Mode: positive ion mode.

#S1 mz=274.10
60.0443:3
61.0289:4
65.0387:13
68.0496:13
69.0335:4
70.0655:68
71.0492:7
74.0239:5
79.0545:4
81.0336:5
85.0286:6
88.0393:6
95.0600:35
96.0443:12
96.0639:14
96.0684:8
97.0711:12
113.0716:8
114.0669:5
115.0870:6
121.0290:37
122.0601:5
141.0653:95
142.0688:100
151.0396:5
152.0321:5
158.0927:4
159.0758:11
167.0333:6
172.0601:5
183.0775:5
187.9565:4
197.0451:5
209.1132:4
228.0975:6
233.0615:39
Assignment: Small ions: 122.0601 C7H8NO+, 115.0870 C5H11N2O+, 96.0443 C5H6NO+, 95.0600 C5H7N2+, 88.0393 C3H6NO2+, 85.0286 C4H5O2+, 71.0492 C4H7O+, 70.0655 C4H8N+, 68.0496 C4H6N+, 65.0387 C5H5+. Formula: undetermined. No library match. Elutes at 11.6 min.

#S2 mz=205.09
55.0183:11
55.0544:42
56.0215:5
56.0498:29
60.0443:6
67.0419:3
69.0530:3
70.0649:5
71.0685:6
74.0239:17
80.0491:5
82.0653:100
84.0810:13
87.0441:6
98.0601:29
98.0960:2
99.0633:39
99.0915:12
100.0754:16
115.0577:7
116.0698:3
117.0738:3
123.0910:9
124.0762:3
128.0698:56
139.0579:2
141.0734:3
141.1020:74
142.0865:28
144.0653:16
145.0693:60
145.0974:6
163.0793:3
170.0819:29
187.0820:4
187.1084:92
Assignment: Tentative composition C8H14NO5+. What was isolated is the M+1 isotope of that ion. Elutes at 11.5 min.

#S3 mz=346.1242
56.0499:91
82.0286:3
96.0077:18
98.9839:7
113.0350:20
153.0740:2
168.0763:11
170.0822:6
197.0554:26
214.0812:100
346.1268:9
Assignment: Small ions: 168.0763 C7H10N3O2+, 113.0350 C4H5N2O2+, 96.0077 C4H2NO2+, 56.0499 C3H6N+. Formula: undetermined. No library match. Elutes at 11.5 min.

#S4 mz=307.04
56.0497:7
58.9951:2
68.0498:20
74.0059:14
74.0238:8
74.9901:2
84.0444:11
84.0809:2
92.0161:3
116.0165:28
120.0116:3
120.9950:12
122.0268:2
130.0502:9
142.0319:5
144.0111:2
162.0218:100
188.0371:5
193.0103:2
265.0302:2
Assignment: Small ions: 84.0444 C4H6NO+, 74.0238 C2H4NO2+, 68.0498 C4H6N+, 56.0497 C3H6N+. Formula: undetermined. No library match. Elutes at 11.5 min.

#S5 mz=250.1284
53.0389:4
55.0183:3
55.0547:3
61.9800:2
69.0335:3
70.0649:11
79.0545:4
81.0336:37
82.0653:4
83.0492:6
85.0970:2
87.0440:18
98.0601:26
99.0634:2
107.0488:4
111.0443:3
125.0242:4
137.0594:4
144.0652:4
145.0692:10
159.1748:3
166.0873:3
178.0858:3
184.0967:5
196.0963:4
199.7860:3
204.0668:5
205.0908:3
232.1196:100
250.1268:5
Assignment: Small ions: 98.0601 C5H8NO+, 87.0440 C4H7O2+, 83.0492 C5H7O+, 70.0649 C4H8N+. Formula: undetermined. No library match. Elutes at 11.5 min.

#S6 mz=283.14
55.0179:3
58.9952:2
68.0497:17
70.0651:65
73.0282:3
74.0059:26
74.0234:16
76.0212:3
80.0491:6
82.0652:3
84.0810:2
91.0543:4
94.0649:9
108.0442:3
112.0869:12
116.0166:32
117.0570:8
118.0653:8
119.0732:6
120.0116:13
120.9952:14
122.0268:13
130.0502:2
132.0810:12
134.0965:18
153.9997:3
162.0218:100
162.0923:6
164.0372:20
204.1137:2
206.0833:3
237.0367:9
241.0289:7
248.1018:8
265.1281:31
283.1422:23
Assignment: Small ions: 134.0965 C9H12N+, 132.0810 C9H10N+, 118.0653 C8H8N+, 112.0869 C5H10N3+, 94.0649 C6H8N+, 80.0491 C5H6N+, 74.0234 C2H4NO2+, 70.0651 C4H8N+, 68.0497 C4H6N+. Formula: undetermined. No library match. Elutes at 11.5 min.

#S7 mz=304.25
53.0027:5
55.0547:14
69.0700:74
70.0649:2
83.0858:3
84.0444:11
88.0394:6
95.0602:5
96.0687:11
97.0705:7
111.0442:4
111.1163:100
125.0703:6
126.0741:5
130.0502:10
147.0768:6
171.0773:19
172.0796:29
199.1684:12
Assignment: Small ions: 111.1163 C8H15+, 88.0394 C3H6NO2+, 84.0444 C4H6NO+, 69.0700 C5H9+, 55.0547 C4H7+. Formula: undetermined. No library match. Elutes at 11.5 min.

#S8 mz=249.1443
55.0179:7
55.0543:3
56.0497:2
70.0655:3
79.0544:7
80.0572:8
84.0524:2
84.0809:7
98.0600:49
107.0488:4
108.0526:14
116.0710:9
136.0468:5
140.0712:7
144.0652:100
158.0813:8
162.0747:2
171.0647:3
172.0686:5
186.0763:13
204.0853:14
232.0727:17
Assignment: Small ions: 158.0813 C7H12NO3+, 144.0652 C6H10NO3+, 116.0710 C5H10NO2+, 98.0600 C5H8NO+, 84.0809 C5H10N+, 79.0544 C6H7+, 55.0179 C3H3O+. Formula: undetermined. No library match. Elutes at 11.5 min.

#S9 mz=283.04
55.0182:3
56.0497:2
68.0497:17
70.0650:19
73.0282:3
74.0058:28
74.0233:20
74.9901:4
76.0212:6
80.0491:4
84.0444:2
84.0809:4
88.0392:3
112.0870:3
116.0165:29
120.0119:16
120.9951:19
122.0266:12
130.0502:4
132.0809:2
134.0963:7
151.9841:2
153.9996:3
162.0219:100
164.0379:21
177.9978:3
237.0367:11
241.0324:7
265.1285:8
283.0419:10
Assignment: Small ions: 74.0233 C2H4NO2+, 70.0650 C4H8N+, 68.0497 C4H6N+. Formula: undetermined. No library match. Elutes at 11.4 min.

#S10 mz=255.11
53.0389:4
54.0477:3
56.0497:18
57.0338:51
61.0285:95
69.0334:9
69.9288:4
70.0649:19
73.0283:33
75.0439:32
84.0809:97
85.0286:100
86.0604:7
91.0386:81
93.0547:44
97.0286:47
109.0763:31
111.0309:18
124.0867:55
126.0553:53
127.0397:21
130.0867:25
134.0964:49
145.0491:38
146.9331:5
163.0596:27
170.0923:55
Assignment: Small ions: 170.0923 C7H12N3O2+, 134.0964 C9H12N+, 130.0867 C6H12NO2+, 126.0553 C6H8NO2+, 124.0867 C6H10N3+, 109.0763 C6H9N2+, 97.0286 C5H5O2+, 93.0547 C3H9O3+, 91.0386 C3H7O3+, 86.0604 C4H8NO+, 85.0286 C4H5O2+, 84.0809 C5H10N+, 75.0439 C3H7O2+, 73.0283 C3H5O2+, 70.0649 C4H8N+, 69.0334 C4H5O+, 61.0285 C2H5O2+, 57.0338 C3H5O+, 56.0497 C3H6N+. Formula: undetermined. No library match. Elutes at 11.5 min.

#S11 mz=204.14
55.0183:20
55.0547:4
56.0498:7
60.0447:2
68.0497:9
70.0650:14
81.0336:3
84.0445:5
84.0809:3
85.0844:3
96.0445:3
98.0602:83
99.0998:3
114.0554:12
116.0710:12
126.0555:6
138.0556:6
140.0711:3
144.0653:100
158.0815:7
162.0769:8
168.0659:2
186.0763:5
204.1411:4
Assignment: Small ions: 98.0602 C5H8NO+, 70.0650 C4H8N+, 68.0497 C4H6N+, 56.0498 C3H6N+, 55.0183 C3H3O+. Formula: undetermined. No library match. Elutes at 11.5 min.

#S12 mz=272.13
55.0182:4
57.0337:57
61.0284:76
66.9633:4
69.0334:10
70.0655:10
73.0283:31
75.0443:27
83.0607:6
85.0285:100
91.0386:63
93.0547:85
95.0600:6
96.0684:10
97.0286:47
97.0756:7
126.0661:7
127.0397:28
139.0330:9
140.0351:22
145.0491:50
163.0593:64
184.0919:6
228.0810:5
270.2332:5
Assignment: Small ions: 97.0286 C5H5O2+, 93.0547 C3H9O3+, 91.0386 C3H7O3+, 85.0285 C4H5O2+, 75.0443 C3H7O2+, 73.0283 C3H5O2+, 70.0655 C4H8N+, 69.0334 C4H5O+, 61.0284 C2H5O2+, 57.0337 C3H5O+. Formula: undetermined. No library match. Elutes at 11.4 min.

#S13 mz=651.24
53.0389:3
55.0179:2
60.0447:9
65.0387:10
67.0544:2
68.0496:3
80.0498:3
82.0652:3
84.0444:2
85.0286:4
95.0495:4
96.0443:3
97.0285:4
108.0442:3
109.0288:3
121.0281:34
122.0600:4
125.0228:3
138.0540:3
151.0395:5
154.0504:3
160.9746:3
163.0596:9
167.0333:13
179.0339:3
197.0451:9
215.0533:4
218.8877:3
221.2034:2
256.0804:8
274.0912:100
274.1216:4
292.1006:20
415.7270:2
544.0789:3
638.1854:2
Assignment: Small ions: 65.0387 C5H5+, 60.0447 C2H6NO+. Formula: undetermined. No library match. Elutes at 11.6 min.

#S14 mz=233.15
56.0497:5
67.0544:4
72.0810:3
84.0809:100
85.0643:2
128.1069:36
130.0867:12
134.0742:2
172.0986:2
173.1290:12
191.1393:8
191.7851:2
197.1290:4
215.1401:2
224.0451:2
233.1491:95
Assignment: Small ions: 173.1290 C8H17N2O2+, 130.0867 C6H12NO2+, 128.1069 C7H14NO+, 84.0809 C5H10N+. Formula: undetermined. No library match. Elutes at 11.5 min.

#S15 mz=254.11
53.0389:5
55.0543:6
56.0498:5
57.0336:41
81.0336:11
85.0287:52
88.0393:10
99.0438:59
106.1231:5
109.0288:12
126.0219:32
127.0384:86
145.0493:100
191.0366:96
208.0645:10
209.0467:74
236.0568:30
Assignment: Small ions: 145.0493 C6H9O4+, 99.0438 C5H7O2+, 88.0393 C3H6NO2+, 85.0287 C4H5O2+, 81.0336 C5H5O+, 57.0336 C3H5O+, 56.0498 C3H6N+, 55.0543 C4H7+, 53.0389 C4H5+. Formula: undetermined. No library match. Elutes at 11.5 min.

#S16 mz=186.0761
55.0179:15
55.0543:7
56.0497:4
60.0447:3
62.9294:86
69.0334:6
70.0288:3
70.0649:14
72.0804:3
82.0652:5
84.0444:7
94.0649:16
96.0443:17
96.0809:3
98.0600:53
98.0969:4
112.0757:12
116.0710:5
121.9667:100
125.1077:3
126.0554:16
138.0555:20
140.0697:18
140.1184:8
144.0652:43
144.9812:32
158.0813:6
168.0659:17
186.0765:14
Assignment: Small ions: 168.0659 C8H10NO3+, 158.0813 C7H12NO3+, 144.0652 C6H10NO3+, 138.0555 C7H8NO2+, 126.0554 C6H8NO2+, 116.0710 C5H10NO2+, 112.0757 C6H10NO+, 98.0600 C5H8NO+, 96.0443 C5H6NO+, 94.0649 C6H8N+, 84.0444 C4H6NO+, 70.0649 C4H8N+, 69.0334 C4H5O+, 55.0543 C4H7+, 55.0179 C3H3O+. Formula: undetermined. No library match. Elutes at 11.4 min.

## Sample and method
Species: Homo sapiens
Instrument: Q Exactive
Preparation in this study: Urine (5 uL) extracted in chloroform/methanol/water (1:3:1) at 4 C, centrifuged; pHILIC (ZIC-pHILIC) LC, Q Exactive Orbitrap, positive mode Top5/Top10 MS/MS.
Clinical group: resistant hypertension patients
Extract: chloroform/methanol/water (1:3:1)
Material: urine
Method: pHILIC, Q Exactive, positive mode MS/MS
Smoking: Smoker
Project: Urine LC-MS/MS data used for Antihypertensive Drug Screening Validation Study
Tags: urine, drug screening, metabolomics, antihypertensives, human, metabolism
